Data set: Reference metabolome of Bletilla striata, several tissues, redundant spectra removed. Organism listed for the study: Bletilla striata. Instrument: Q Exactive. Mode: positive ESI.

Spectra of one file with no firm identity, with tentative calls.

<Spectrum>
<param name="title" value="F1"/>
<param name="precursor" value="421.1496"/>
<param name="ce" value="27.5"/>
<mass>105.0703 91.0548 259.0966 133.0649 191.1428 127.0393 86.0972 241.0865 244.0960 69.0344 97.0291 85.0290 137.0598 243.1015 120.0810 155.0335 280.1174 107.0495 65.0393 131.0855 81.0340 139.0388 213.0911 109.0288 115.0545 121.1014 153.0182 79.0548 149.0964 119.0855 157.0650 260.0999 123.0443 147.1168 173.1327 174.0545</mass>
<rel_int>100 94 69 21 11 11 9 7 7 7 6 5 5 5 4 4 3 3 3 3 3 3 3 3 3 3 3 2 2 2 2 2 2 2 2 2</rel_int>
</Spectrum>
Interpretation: Tentatively O=C(CCc1ccccc1)c1c(O)cc(OC2OC(CO)C(O)C(O)C2O)cc1O or a related isomer (C21H24O9, [M+H]+). Likely class: Flavonoids. Estimated probability 0.50.
Peak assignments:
- 69.0344 C4H5O+
- 85.0290 C4H5O2+
- 91.0548 C7H7+
- 97.0291 C5H5O2+
- 105.0703 C8H9+
- 127.0393 C6H7O3+
- 133.0649 C9H9O+
- 137.0598 C8H9O2+
- 191.1428 C13H19O+
- 241.0865 C15H13O3+
- 243.1015 C15H15O3+
- 259.0966 C15H15O4+

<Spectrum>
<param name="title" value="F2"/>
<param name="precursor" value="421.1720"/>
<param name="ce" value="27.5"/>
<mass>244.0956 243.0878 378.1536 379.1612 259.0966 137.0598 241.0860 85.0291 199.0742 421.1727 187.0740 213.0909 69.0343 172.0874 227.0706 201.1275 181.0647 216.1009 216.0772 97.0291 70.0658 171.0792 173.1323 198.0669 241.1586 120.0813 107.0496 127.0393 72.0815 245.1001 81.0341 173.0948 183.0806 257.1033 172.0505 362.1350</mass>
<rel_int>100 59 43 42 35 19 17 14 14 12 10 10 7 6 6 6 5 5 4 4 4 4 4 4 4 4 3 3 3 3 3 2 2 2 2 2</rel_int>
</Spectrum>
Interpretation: Ion C19H25N4O7+, likely [M+H]+ of C19H24N4O7; structure open. Estimated probability 0.85.
Peak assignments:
- 69.0343 C4H5O+
- 70.0658 C4H8N+
- 85.0291 C4H5O2+
- 97.0291 C5H5O2+
- 137.0598 C8H9O2+
- 172.0874 C10H10N3+
- 181.0647 C13H9O+
- 187.0740 C10H9N3O+•
- 199.0742 C11H9N3O+•
- 201.1275 C14H17O+
- 213.0909 C14H13O2+
- 216.0772 C11H10N3O2+
- 227.0706 C14H11O3+
- 241.0860 C15H13O3+
- 259.0966 C15H15O4+
- 378.1536 C17H22N4O6+•
- 421.1727 C19H25N4O7+ (precursor)
Candidates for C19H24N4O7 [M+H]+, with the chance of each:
- CC(=O)N1c2cc(C)c(C)cc2N(CC(O)C(O)C(O)CO)c2[nH]c(=O)[nH]c(=O)c21 (in silico), p=0.20
- not listed, p=0.80

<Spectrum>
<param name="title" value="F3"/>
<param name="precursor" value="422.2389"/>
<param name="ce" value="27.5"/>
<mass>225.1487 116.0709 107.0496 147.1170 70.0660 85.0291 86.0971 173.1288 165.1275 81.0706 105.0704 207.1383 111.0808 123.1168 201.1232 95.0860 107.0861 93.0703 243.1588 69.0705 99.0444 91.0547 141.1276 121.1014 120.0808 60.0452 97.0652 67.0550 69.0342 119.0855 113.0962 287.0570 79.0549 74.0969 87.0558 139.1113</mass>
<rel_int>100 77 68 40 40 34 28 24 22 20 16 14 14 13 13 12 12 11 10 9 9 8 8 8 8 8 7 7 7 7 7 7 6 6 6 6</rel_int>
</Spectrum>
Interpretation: Ion formula probably C19H36NO9+. Estimated probability 0.77.
Peak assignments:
- 67.0550 C5H7+
- 69.0342 C4H5O+
- 69.0705 C5H9+
- 79.0549 C6H7+
- 81.0706 C6H9+
- 85.0291 C4H5O2+
- 91.0547 C7H7+
- 93.0703 C7H9+
- 95.0860 C7H11+
- 97.0652 C6H9O+
- 99.0444 C5H7O2+
- 105.0704 C8H9+
- 107.0496 C7H7O+
- 107.0861 C8H11+
- 111.0808 C7H11O+
- 113.0962 C7H13O+
- 119.0855 C9H11+
- 121.1014 C9H13+
- 123.1168 C9H15+
- 139.1113 C9H15O+
- 141.1276 C9H17O+
- 147.1170 C11H15+
- 165.1275 C11H17O+
- 207.1383 C13H19O2+
- 225.1487 C13H21O3+

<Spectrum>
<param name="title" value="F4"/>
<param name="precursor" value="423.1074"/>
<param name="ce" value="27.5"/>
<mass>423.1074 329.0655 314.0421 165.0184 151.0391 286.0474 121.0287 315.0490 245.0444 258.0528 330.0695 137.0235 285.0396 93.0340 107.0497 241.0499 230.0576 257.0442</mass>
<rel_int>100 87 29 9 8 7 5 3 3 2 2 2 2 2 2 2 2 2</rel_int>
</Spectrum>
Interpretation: Ion C23H19O8+, likely [M+H]+ of C23H18O8; structure open.

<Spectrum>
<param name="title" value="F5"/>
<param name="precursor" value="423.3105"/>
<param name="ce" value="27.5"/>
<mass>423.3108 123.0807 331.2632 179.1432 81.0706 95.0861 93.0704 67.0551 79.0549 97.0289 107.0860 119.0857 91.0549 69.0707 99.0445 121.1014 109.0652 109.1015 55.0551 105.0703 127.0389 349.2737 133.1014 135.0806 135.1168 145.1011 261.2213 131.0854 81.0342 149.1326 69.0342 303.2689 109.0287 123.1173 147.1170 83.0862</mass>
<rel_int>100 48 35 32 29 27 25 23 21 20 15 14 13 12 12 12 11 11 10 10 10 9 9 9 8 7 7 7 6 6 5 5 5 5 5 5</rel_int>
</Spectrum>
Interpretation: Ion C25H43O5+, likely [M+H]+ of C25H42O5; structure open. Estimated probability 0.80.
Peak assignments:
- 55.0551 C4H7+
- 67.0551 C5H7+
- 69.0342 C4H5O+
- 69.0707 C5H9+
- 79.0549 C6H7+
- 81.0342 C5H5O+
- 81.0706 C6H9+
- 83.0862 C6H11+
- 91.0549 C7H7+
- 93.0704 C7H9+
- 95.0861 C7H11+
- 97.0289 C5H5O2+
- 99.0445 C5H7O2+
- 105.0703 C8H9+
- 107.0860 C8H11+
- 109.0287 C6H5O2+
- 109.0652 C7H9O+
- 109.1015 C8H13+
- 119.0857 C9H11+
- 121.1014 C9H13+
- 123.0807 C8H11O+
- 123.1173 C9H15+
- 127.0389 C6H7O3+
- 131.0854 C10H11+
- 133.1014 C10H13+
- 135.0806 C9H11O+
- 135.1168 C10H15+
- 145.1011 C11H13+
- 147.1170 C11H15+
- 149.1326 C11H17+
- 179.1432 C12H19O+
- 261.2213 C18H29O+
- 303.2689 C21H35O+
- 331.2632 C22H35O2+
- 349.2737 C22H37O3+
- 423.3108 C25H43O5+ (precursor)
Candidates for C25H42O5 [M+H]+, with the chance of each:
- CCCCCc1oc(C=CCCCCCCCCC(=O)OCC(O)CO)c(C)c1C (in silico), p=0.16
- not listed, p=0.84

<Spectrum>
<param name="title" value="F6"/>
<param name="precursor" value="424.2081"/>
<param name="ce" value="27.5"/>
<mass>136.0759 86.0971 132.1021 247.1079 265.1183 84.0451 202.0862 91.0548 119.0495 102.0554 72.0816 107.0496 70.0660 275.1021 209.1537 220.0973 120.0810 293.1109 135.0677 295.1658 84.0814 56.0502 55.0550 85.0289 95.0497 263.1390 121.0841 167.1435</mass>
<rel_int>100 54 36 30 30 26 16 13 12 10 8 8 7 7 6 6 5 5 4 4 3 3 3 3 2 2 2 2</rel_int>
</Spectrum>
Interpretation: Tentatively Glu-Leu-Tyr, CC(C)CC(NC(=O)C(N)CCC(=O)O)C(=O)NC(Cc1ccc(O)cc1)C(=O)O or a related isomer (C20H29N3O7, [M+H]+). Likely class: Polypeptides. Estimated probability 0.52.
Peak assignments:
- 70.0660 C4H8N+
- 72.0816 C4H10N+
- 84.0451 C4H6NO+
- 86.0971 C5H12N+
- 91.0548 C7H7+
- 102.0554 C4H8NO2+
- 107.0496 C7H7O+
- 119.0495 C8H7O+
- 120.0810 C8H10N+
- 132.1021 C6H14NO2+
- 136.0759 C8H10NO+
- 202.0862 C12H12NO2+
- 209.1537 C13H21O2+
- 220.0973 C12H14NO3+
- 247.1079 C13H15N2O3+
- 265.1183 C13H17N2O4+
- 295.1658 C15H23N2O4+

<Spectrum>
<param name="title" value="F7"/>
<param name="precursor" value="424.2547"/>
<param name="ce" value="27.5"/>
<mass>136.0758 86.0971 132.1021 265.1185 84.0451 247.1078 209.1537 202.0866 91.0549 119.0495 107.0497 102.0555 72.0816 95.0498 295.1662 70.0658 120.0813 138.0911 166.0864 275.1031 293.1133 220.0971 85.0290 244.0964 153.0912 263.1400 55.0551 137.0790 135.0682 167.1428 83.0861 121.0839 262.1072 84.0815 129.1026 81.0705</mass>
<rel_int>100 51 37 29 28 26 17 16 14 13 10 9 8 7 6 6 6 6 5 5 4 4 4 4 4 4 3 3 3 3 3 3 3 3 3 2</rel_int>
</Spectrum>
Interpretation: Low-mass fragments fit 136.0758 C8H10NO+, 132.1021 C6H14NO2+, 120.0813 C8H10N+, 107.0497 C7H7O+, 102.0555 C4H8NO2+, 95.0498 C6H7O+, 91.0549 C7H7+, 86.0971 C5H12N+, 84.0451 C4H6NO+, 70.0658 C4H8N+. Often a marker: 136.0758 (tyrosine immonium), 86.0971 (leucine or isoleucine immonium), 84.0451 (glutamate or glutamine fragment); isomers are possible. Formula: undetermined. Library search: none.

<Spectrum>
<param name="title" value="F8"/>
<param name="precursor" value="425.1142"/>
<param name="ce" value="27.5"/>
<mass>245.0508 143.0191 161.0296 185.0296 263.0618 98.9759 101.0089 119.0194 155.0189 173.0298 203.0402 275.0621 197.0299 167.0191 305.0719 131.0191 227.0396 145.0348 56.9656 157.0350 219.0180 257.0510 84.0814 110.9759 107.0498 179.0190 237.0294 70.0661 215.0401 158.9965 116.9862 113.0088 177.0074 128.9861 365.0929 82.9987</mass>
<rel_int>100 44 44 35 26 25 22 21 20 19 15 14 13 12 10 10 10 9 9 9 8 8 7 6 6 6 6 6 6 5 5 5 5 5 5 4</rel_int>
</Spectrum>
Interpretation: Neutral losses: C6H10O5 to 263.0618, C6H12O6 to 245.0508, C12H20O10 to 101.0089. Low-mass fragments fit 107.0498 C7H7O+, 84.0814 C5H10N+. Formula: undetermined. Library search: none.

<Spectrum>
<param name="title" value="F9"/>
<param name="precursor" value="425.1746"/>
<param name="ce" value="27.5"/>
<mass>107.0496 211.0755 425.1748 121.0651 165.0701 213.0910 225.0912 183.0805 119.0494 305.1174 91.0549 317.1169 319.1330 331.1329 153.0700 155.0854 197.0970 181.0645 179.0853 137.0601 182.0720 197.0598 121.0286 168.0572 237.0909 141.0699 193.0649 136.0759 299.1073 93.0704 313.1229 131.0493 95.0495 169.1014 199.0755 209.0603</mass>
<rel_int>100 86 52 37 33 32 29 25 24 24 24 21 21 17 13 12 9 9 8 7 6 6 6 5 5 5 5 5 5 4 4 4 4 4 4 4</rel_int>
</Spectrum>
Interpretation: Ion C28H25O4+, likely [M+H]+ of C28H24O4; structure open. Estimated probability 0.72.
Peak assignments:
- 91.0549 C7H7+
- 93.0704 C7H9+
- 95.0495 C6H7O+
- 107.0496 C7H7O+
- 119.0494 C8H7O+
- 121.0286 C7H5O2+
- 121.0651 C8H9O+
- 131.0493 C9H7O+
- 137.0601 C8H9O2+
- 141.0699 C11H9+
- 153.0700 C12H9+
- 155.0854 C12H11+
- 165.0701 C13H9+
- 179.0853 C14H11+
- 181.0645 C13H9O+
- 183.0805 C13H11O+
- 193.0649 C14H9O+
- 197.0598 C13H9O2+
- 197.0970 C14H13O+
- 211.0755 C14H11O2+
- 213.0910 C14H13O2+
- 225.0912 C15H13O2+
- 237.0909 C16H13O2+
- 299.1073 C21H15O2+
- 305.1174 C20H17O3+
- 313.1229 C22H17O2+
- 319.1330 C21H19O3+
- 331.1329 C22H19O3+
- 425.1748 C28H25O4+ (precursor)

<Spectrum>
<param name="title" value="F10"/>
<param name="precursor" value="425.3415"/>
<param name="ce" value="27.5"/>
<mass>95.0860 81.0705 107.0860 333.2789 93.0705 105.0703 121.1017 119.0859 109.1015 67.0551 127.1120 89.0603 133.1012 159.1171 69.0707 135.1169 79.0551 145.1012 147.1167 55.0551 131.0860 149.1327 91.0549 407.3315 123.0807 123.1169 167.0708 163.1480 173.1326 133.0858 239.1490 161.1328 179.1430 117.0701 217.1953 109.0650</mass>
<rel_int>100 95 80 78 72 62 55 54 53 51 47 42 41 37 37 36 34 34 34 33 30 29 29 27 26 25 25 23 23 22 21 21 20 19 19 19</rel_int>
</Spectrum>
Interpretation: Neutral losses: H2O to 407.3315. Low-mass fragments fit 173.1326 C13H17+, 167.0708 C9H11O3+, 161.1328 C12H17+, 159.1171 C12H15+, 149.1327 C11H17+, 145.1012 C11H13+, 135.1169 C10H15+, 133.1012 C10H13+, 131.0860 C10H11+, 127.1120 C8H15O+, 123.1169 C9H15+, 123.0807 C8H11O+, 121.1017 C9H13+, 119.0859 C9H11+, 117.0701 C9H9+, 109.1015 C8H13+, 109.0650 C7H9O+, 107.0860 C8H11+, 105.0703 C8H9+, 95.0860 C7H11+, 93.0705 C7H9+, 91.0549 C7H7+, 89.0603 C4H9O2+, 81.0705 C6H9+. Often a marker: 91.0549 (benzyl or tropylium), 89.0603 (polyethylene glycol unit); isomers are possible. Formula: undetermined. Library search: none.

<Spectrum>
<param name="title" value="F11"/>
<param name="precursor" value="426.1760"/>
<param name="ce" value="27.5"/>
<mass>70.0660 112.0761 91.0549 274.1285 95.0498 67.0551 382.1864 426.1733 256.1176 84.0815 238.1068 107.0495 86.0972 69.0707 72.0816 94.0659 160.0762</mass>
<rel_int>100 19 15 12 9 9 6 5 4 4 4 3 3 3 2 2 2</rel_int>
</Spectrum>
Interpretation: Ion C20H28NO9+, likely [M+H]+ of C20H27NO9; structure open. Estimated probability 0.78.
Peak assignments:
- 67.0551 C5H7+
- 70.0660 C4H8N+
- 91.0549 C7H7+
- 95.0498 C6H7O+
- 112.0761 C6H10NO+
- 274.1285 C12H20NO6+
- 382.1864 C19H28NO7+
- 426.1733 C20H28NO9+ (precursor)

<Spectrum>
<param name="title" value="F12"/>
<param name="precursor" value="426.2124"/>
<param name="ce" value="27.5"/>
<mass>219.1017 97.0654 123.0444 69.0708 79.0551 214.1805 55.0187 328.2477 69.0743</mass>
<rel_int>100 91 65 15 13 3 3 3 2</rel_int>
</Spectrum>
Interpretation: Ion formula probably C21H32NO8+. Estimated probability 0.85.
Peak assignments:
- 69.0708 C5H9+
- 79.0551 C6H7+
- 97.0654 C6H9O+
- 123.0444 C7H7O2+
- 219.1017 C13H15O3+

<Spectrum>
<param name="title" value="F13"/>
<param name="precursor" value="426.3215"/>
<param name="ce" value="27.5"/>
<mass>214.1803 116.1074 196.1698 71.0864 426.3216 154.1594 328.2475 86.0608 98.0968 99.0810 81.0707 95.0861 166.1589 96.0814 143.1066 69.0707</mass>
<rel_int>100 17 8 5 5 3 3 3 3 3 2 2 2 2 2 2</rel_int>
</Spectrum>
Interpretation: Ion formula probably C24H44NO5+. Estimated probability 0.78.
Peak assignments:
- 71.0864 C5H11+
- 116.1074 C6H14NO+
- 196.1698 C12H22NO+
- 214.1803 C12H24NO2+
- 426.3216 C24H44NO5+ (precursor)

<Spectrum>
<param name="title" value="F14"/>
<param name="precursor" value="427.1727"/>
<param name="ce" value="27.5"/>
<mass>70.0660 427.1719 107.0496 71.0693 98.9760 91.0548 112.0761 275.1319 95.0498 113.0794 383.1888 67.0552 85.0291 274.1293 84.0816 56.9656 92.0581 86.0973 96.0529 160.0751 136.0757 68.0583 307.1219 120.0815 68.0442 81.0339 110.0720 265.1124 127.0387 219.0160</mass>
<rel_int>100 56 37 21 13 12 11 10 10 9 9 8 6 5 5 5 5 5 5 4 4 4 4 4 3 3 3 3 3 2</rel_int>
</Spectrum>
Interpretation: Low-mass fragments fit 112.0761 C6H10NO+, 107.0496 C7H7O+, 95.0498 C6H7O+, 91.0548 C7H7+, 85.0291 C4H5O2+. Formula: undetermined. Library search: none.

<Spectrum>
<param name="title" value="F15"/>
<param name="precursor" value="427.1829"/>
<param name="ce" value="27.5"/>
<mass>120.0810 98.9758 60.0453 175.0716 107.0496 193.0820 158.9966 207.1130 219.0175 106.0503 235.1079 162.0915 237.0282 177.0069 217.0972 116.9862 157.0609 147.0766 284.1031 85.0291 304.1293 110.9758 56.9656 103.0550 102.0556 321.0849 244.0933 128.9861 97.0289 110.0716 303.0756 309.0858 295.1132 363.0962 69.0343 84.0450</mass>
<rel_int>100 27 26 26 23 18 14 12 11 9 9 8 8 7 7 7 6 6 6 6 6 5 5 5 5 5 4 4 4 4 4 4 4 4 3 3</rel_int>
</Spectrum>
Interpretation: Ion formula probably C18H27N4O8+. Estimated probability 0.58.
Peak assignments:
- 60.0453 C2H6NO+
- 85.0291 C4H5O2+
- 97.0289 C5H5O2+
- 102.0556 C4H8NO2+
- 103.0550 C8H7+
- 106.0503 C3H8NO3+
- 107.0496 C7H7O+
- 110.0716 C5H8N3+
- 120.0810 C8H10N+
- 147.0766 C5H11N2O3+
- 157.0609 C6H9N2O3+
- 162.0915 C10H12NO+
- 175.0716 C6H11N2O4+
- 193.0820 C6H13N2O5+
- 207.1130 C11H15N2O2+
- 217.0972 C12H13N2O2+
- 235.1079 C12H15N2O3+
- 244.0933 C9H14N3O5+
- 284.1031 C15H14N3O3+
- 304.1293 C15H18N3O4+
Candidates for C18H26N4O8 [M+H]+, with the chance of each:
- NC(CO)C(=O)NC(Cc1ccccc1)C(=O)NC(CO)C(=O)NC(CO)C(=O)O (in silico), p=0.08
- NC(Cc1ccccc1)C(=O)NC(CO)C(=O)NC(CO)C(=O)NC(CO)C(=O)O (in silico), p=0.04
- not listed, p=0.88
